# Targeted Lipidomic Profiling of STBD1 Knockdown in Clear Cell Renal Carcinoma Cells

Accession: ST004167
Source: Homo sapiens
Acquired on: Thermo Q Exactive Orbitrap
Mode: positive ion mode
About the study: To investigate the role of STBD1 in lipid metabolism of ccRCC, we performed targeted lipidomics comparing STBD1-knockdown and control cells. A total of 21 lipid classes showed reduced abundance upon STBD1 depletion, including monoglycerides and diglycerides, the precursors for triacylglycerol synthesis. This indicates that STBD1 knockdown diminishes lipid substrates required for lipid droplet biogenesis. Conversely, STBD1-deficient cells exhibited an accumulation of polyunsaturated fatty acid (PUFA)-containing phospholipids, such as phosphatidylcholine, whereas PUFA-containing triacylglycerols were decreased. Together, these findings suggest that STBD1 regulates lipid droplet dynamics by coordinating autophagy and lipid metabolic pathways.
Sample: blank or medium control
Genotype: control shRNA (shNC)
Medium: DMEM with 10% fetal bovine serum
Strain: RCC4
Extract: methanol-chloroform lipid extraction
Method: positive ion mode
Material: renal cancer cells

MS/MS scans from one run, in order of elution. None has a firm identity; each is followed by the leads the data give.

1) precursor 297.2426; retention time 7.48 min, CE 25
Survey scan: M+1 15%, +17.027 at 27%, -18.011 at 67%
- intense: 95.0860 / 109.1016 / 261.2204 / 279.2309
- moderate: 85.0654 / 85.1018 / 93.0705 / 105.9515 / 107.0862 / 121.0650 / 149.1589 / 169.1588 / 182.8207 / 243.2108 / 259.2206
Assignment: Composition C18H33O3+; not identified further.

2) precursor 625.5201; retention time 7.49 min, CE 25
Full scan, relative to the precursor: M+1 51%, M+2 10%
- intense: 79.0550 [C6H7+] / 81.0706 [C6H9+] / 83.0864 [C6H11+] / 85.1020 [C6H13+] / 91.0550 [C7H7+] / 93.0705 [C7H9+] / 95.0860 [C7H11+] / 97.0654 [C6H9O+] / 105.0707 [C8H9+] / 131.0860 [C10H11+] / 157.0837 / 336.7146 / 341.3042 / 580.5905 / 580.6769 / 625.5192 [C41H69O4+ precursor]
Assignment: Composition C41H69O4+; not identified further. A better scan would help confirm this.

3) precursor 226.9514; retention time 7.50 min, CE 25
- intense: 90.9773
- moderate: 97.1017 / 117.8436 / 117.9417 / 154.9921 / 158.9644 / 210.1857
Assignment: Reads as salt cluster ion (C3HO4F3Na3+).

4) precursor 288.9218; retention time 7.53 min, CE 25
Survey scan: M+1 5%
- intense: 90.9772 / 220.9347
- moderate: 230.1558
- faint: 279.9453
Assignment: Reads as inorganic or metal-containing ion.

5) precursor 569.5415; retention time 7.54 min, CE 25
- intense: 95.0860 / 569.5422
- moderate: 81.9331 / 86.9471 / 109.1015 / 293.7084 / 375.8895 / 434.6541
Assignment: Reads as inorganic or metal-containing ion.

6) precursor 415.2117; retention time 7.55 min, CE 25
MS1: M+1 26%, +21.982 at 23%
- intense: 119.0859 [C9H11+]
- faint: 89.0603
Assignment: Tentative composition C24H31O6+.
Candidates for C24H30O6 [M+H]+, with the chance of each: CCc1ccc(C2OC3COC(c4ccc(CC)cc4)OC3C(C(O)CO)O2)cc1: 17%; Dimethyldibenzylidene sorbitol, Cc1ccc(C2OC3COC(c4ccc(C)c(C)c4)OC3C(C(O)CO)O2)cc1C: 8%; none of these: 75%

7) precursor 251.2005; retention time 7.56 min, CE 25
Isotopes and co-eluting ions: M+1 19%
- intense: 81.0708 [C6H9+] / 95.0861 [C7H11+] / 121.1014 [C9H13+] / 133.1017 [C10H13+] / 223.9772 / 233.1907 [C16H25O+] / 241.9875 / 251.2016 [C16H27O2+ precursor]
- moderate: 85.1020 [C6H13+] / 93.0705 [C7H9+] / 97.0657 [C6H9O+] / 99.0811 [C6H11O+] / 107.0859 [C8H11+] / 109.0657 [C7H9O+] / 109.1016 [C8H13+] / 113.0965 [C7H13O+] / 119.0863 [C9H11+] / 121.0651 [C8H9O+] / 127.1117 [C8H15O+] / 131.0854 [C10H11+] / 135.0810 [C9H11O+] / 147.1165 [C11H15+] / 167.1436 [C11H19O+] / 215.1803 [C16H23+] / 248.2349
Assignment: Composition C16H27O2+; not identified further.

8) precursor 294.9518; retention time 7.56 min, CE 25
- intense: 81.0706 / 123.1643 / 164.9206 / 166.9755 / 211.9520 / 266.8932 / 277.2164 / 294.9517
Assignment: Reads as inorganic or metal-containing ion. A better scan would help confirm this. The spectrum may be mixed.
